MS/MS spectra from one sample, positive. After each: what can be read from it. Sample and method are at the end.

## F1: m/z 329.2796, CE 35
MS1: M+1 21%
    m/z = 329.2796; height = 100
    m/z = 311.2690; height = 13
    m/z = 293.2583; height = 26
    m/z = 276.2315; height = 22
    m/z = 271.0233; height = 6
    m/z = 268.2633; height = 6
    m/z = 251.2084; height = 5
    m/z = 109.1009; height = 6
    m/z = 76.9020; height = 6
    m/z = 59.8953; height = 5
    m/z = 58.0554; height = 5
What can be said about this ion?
The ion is C18H37N2O3+. Retention 4.5 min.

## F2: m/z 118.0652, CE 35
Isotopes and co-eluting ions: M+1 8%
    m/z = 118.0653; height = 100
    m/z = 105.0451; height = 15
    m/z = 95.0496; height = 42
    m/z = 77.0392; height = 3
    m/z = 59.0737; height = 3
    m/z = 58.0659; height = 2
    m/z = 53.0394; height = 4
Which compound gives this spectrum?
Ion formula probably C8H8N+. Retention 4.5 min.

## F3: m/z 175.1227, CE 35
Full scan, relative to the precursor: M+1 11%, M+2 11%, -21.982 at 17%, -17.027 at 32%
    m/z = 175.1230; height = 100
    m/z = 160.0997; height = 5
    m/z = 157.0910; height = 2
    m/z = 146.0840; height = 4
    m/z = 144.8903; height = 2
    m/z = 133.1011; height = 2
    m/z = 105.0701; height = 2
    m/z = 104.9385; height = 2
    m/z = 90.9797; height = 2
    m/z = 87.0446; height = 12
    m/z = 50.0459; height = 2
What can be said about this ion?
Ion formula probably C11H15N2+. Retention 4.5 min.

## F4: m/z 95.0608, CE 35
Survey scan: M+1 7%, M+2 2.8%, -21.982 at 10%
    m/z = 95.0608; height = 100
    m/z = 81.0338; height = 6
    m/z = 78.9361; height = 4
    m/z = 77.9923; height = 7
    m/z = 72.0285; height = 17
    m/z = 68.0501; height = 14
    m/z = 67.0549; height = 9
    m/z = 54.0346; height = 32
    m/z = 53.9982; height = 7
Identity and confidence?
Mass differences fit HCN to 68.0501. Low-mass fragments fit 68.0501 C4H6N+, 67.0549 C5H7+. Retention 4.6 min.

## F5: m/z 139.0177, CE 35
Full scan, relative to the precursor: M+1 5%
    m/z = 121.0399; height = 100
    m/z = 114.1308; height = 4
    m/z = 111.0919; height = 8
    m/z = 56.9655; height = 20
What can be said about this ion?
Probably not a sample metabolite as such: calcium adduct ion, CaC4H7N2O+. A better scan would help confirm this. Retention 4.6 min.

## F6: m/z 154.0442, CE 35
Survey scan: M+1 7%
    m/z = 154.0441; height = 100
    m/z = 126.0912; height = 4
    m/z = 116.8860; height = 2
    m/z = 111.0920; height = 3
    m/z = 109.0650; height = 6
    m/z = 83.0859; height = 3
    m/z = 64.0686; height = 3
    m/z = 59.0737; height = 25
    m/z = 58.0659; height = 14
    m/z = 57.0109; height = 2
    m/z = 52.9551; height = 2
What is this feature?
Low-mass fragments fit 109.0650 C7H9O+. Retention 4.6 min.

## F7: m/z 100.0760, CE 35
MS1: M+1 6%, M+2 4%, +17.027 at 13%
    m/z = 100.0761; height = 100; ion = C5H10NO+ precursor
    m/z = 83.0861; height = 3
    m/z = 83.0497; height = 2; ion = C5H7O+
    m/z = 83.0246; height = 1
    m/z = 82.0658; height = 3; ion = C5H8N+
    m/z = 72.0815; height = 1; ion = C4H10N+
    m/z = 72.0451; height = 7; ion = C3H6NO+
    m/z = 69.0342; height = 2; ion = C4H5O+
    m/z = 67.0654; height = 1
    m/z = 58.0658; height = 1; ion = C3H8N+
    m/z = 58.0295; height = 2; ion = C2H4NO+
    m/z = 55.0549; height = 1; ion = C4H7+
Which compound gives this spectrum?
Ion C5H10NO+, likely [M+H]+ of C5H9NO; structure open. Retention 4.6 min.
Possible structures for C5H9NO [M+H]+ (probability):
  17% Butyl isocyanate, CCCCN=C=O
  7% 4-ethylazetidin-2-one, CCC1CC(=O)N1
  76% not listed

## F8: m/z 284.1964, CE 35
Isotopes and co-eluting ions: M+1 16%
    m/z = 253.8746; height = 12
    m/z = 239.1387; height = 100; ion = C12H19N2O3+
    m/z = 232.8890; height = 11
    m/z = 221.1279; height = 12
    m/z = 218.8840; height = 32
    m/z = 193.1335; height = 16; ion = C11H17N2O+
    m/z = 144.9655; height = 11
What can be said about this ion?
Ion formula probably C14H26N3O3+. Retention 4.6 min.

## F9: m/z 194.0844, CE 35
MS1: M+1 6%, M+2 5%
    m/z = 194.0845; height = 100; ion = C7H16NO3S+ precursor
    m/z = 165.1018; height = 2
    m/z = 149.0596; height = 2
    m/z = 148.1119; height = 2
    m/z = 147.0804; height = 18
    m/z = 141.0216; height = 4
    m/z = 135.0440; height = 15
    m/z = 123.0111; height = 21; ion = C3H7O3S+
    m/z = 91.0546; height = 2
    m/z = 72.0814; height = 65; ion = C4H10N+
    m/z = 71.0736; height = 7
    m/z = 59.0498; height = 2
    m/z = 58.0659; height = 4; ion = C3H8N+
Identity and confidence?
Ion formula probably C7H16NO3S+. Retention 4.6 min.

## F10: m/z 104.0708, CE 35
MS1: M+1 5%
    m/z = 104.0710; height = 86; ion = C4H10NO2+ precursor
    m/z = 86.0606; height = 100; ion = C4H8NO+
    m/z = 82.9480; height = 4
    m/z = 75.0447; height = 5; ion = C3H7O2+
    m/z = 66.0498; height = 4
    m/z = 58.0659; height = 10; ion = C3H8N+
    m/z = 57.0343; height = 34; ion = C3H5O+
What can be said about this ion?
[M+H]+ of C4H9NO2, probably 3-aminoisobutanoic acid, CC(CN)C(=O)O. Retention 4.6 min.
Possible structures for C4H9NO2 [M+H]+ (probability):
  80% 3-aminoisobutanoic acid, CC(CN)C(=O)O
  20% not listed

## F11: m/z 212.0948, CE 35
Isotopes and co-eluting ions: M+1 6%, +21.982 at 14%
    m/z = 212.0949; height = 100; ion = C7H18NO4S+ precursor
    m/z = 168.0688; height = 4; ion = C5H14NO3S+
    m/z = 123.0111; height = 8; ion = C3H7O3S+
    m/z = 90.0918; height = 9; ion = C4H12NO+
    m/z = 72.0814; height = 5; ion = C4H10N+
    m/z = 59.0499; height = 1; ion = C3H7O+
    m/z = 58.0659; height = 1; ion = C3H8N+
Which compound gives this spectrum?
The ion is C7H18NO4S+. Retention 4.6 min.
Possible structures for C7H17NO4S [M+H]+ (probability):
  30% C[N+](C)(CCO)CCCS(=O)(=O)[O-]
  70% not listed

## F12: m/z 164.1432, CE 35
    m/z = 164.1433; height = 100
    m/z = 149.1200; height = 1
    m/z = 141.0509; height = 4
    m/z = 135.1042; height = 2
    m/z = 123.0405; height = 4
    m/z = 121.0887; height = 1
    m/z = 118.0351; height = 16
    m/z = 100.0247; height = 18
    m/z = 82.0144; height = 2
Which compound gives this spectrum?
Ion formula probably C11H18N+. This spectrum alone may not be enough to confirm it. The spectrum may be mixed. Retention 4.6 min.

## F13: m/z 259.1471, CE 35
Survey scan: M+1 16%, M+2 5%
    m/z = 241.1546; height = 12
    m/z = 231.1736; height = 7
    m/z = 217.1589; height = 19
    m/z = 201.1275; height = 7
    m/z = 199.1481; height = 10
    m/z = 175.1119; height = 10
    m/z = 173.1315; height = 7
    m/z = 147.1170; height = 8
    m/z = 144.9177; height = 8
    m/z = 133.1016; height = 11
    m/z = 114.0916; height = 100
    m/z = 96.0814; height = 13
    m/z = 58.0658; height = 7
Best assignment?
Candidate ion formulas, none certain: C12H23N2O2S+ (54% of fragment height). Assuming C12H23N2O2S+: assigned ions: 175.1119 C12H15O+, 147.1170 C11H15+, 133.1016 C10H13+, 114.0916 C6H12NO+, 96.0814 C6H10N+, 58.0658 C3H8N+. Retention 4.7 min.

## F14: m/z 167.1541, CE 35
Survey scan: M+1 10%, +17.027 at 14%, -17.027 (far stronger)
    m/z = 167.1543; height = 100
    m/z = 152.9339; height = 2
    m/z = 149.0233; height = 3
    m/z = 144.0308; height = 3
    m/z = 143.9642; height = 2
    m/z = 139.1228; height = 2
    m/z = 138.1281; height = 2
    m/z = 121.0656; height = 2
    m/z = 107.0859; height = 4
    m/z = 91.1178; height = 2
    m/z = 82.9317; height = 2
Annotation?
Ion formula probably C10H19N2+. Retention 4.7 min.

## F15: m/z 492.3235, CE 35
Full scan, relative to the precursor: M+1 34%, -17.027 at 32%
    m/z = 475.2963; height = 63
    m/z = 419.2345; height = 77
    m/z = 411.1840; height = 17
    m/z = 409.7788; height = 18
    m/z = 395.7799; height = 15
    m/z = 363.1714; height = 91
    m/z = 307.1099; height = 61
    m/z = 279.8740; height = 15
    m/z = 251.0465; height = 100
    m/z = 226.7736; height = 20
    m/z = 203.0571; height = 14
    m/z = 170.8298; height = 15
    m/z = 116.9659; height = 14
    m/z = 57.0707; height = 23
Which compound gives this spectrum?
Ion C28H47NO4P+, likely [M+NH4]+ of C28H43O4P; structure open. Retention 4.7 min.

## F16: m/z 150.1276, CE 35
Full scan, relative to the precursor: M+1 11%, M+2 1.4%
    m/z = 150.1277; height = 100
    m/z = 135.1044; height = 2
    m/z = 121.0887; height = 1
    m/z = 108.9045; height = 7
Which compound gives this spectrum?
The ion is C10H16N+. Retention 4.7 min.

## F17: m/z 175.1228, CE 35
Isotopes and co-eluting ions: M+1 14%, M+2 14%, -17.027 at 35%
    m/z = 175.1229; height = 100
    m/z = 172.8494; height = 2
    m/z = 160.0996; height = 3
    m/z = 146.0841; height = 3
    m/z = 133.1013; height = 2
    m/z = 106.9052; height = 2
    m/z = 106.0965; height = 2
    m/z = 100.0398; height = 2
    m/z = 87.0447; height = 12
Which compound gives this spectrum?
The ion is C11H15N2+. A better scan would help confirm this. Retention 4.7 min.

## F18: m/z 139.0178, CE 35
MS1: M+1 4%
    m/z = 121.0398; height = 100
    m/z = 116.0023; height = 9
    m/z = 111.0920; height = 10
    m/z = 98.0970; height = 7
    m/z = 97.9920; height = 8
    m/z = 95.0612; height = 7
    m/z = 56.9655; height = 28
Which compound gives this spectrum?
Probably not a sample metabolite as such: calcium adduct ion, CaC4H7N2O+. A better scan would help confirm this. Retention 4.8 min.

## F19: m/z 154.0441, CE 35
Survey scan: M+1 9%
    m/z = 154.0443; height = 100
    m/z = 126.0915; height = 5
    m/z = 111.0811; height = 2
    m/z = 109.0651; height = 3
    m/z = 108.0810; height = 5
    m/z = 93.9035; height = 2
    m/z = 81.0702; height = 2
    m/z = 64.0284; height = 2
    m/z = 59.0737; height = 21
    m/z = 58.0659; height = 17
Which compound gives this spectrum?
Low-mass fragments fit 109.0651 C7H9O+, 81.0702 C6H9+. Retention 4.8 min.

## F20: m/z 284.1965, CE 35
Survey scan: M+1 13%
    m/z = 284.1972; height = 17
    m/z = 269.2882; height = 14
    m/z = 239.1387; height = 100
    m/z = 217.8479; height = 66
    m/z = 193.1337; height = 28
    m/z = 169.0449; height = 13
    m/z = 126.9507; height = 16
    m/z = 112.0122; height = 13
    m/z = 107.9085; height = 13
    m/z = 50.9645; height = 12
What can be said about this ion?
The ion is C14H26N3O3+. A better scan would help confirm this. Retention 4.8 min.

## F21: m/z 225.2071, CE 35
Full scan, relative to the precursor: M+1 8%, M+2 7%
    m/z = 225.2071; height = 87; ion = C12H25N4+ precursor
    m/z = 215.0672; height = 10
    m/z = 215.0547; height = 34
    m/z = 208.1805; height = 73; ion = C12H22N3+
    m/z = 208.1702; height = 10
    m/z = 184.8894; height = 6
    m/z = 180.1748; height = 10
    m/z = 165.1388; height = 9; ion = C10H17N2+
    m/z = 139.1229; height = 22; ion = C8H15N2+
    m/z = 122.0965; height = 6; ion = C8H12N+
    m/z = 113.1077; height = 19; ion = C6H13N2+
    m/z = 96.0812; height = 100; ion = C6H10N+
    m/z = 82.0658; height = 5; ion = C5H8N+
    m/z = 70.0658; height = 18; ion = C4H8N+
Identity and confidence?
Ion C12H25N4+, likely [M+H]+ of C12H24N4; structure open. Retention 4.8 min.
Possible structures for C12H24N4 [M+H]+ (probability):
  14% CC1CC2NC(C)NC3NC(C)CC(N1)C23
  10% 5,12-dimethyl-1,4,8,11-tetrazacyclotetradeca-4,11-diene, CC1=NCCNCCC(C)=NCCNCC1
  4% CC1CC2NC(C)CC3NC(C)CC(N1)N32
  72% not listed

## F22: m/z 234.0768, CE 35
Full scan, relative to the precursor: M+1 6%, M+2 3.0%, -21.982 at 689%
    m/z = 234.0769; height = 100; ion = C7H17NNaO4S+ precursor
    m/z = 218.1535; height = 2
    m/z = 210.8986; height = 2
    m/z = 187.8831; height = 3
    m/z = 186.0197; height = 5
    m/z = 178.1225; height = 8
    m/z = 163.0038; height = 2
    m/z = 144.9930; height = 77; ion = C3H6NaO3S+
    m/z = 112.0735; height = 17; ion = C4H11NNaO+
    m/z = 57.0706; height = 2
Which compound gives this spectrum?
[M+Na]+ of C7H17NO4S; best candidate, uncertain: C[N+](C)(CCO)CCCS(=O)(=O)[O-]. Likely class: Organic sulfonic acids and derivatives. Retention 4.8 min.
Possible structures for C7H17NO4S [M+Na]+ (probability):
  54% C[N+](C)(CCO)CCCS(=O)(=O)[O-]
  46% not listed

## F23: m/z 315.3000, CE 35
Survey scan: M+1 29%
    m/z = 315.3004; height = 100; ion = C18H39N2O2+ precursor
    m/z = 297.2896; height = 65
    m/z = 280.2633; height = 48; ion = C18H34NO+
    m/z = 278.2970; height = 10
    m/z = 271.2804; height = 10
    m/z = 152.0817; height = 10
    m/z = 142.1593; height = 16; ion = C9H20N+
    m/z = 109.1016; height = 14; ion = C8H13+
    m/z = 81.0703; height = 19; ion = C6H9+
    m/z = 67.0548; height = 10; ion = C5H7+
    m/z = 64.0738; height = 10
    m/z = 56.0792; height = 10
    m/z = 55.0550; height = 9; ion = C4H7+
What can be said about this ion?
Ion C18H39N2O2+, likely [M+H]+ of C18H38N2O2; structure open. Retention 4.8 min.

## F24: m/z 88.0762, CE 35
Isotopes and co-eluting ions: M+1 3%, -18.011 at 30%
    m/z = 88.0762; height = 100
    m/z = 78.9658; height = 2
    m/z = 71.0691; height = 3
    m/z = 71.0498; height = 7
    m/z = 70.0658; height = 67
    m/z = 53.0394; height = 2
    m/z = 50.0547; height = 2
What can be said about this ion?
Mass differences fit H2O to 70.0658. Low-mass fragments fit 71.0498 C4H7O+, 70.0658 C4H8N+. Commonly read as 70.0658 (proline immonium), though other structures fit. Retention 4.9 min.

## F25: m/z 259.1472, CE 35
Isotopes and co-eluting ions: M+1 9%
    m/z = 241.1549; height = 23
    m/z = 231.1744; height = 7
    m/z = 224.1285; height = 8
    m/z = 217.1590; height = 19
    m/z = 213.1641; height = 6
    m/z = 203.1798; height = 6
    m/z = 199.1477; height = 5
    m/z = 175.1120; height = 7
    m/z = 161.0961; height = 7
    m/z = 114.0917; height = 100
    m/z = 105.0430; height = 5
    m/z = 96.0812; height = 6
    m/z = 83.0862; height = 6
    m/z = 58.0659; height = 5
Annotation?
Low-mass fragments fit 114.0917 C6H12NO+, 96.0812 C6H10N+, 83.0862 C6H11+. Candidate ion formulas, none certain: C12H23N2O2S+ (35% of fragment height). Retention 4.9 min.

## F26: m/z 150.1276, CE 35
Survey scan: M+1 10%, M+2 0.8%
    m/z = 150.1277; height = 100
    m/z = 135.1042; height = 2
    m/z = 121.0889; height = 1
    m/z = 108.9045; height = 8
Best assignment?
The ion is C10H16N+. Retention 4.9 min.

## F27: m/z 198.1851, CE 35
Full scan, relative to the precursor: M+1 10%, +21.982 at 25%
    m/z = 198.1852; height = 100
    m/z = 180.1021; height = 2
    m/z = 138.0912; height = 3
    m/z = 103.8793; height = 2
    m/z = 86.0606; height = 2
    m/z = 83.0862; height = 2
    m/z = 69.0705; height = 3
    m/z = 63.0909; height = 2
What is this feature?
Ion formula probably C12H24NO+. Retention 4.9 min.

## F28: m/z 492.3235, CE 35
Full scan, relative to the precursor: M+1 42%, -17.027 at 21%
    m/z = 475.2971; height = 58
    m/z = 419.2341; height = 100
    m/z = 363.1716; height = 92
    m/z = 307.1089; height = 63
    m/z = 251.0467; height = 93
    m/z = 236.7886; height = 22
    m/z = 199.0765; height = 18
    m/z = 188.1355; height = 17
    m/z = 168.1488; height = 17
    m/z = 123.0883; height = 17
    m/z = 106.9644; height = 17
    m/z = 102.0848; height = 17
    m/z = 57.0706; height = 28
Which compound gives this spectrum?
Ion C28H47NO4P+, likely [M+NH4]+ of C28H43O4P; structure open. Retention 4.9 min.

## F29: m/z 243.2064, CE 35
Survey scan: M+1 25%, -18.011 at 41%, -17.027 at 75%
    m/z = 243.2066; height = 27; ion = C13H27N2O2+ precursor
    m/z = 226.1798; height = 100; ion = C13H24NO2+
    m/z = 225.8111; height = 18
    m/z = 204.8657; height = 12
    m/z = 192.8785; height = 13
    m/z = 184.8473; height = 12
    m/z = 180.1744; height = 15; ion = C12H22N+
    m/z = 129.8421; height = 12
    m/z = 106.9609; height = 12
    m/z = 87.0307; height = 12
    m/z = 83.0860; height = 14; ion = C6H11+
    m/z = 76.9813; height = 12
    m/z = 63.9122; height = 12
Identity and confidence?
Ion formula probably C13H27N2O2+. Retention 4.9 min.

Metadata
Instrument: Q Exactive
Method: HILIC positive mode DDA
Run type: blank
Study: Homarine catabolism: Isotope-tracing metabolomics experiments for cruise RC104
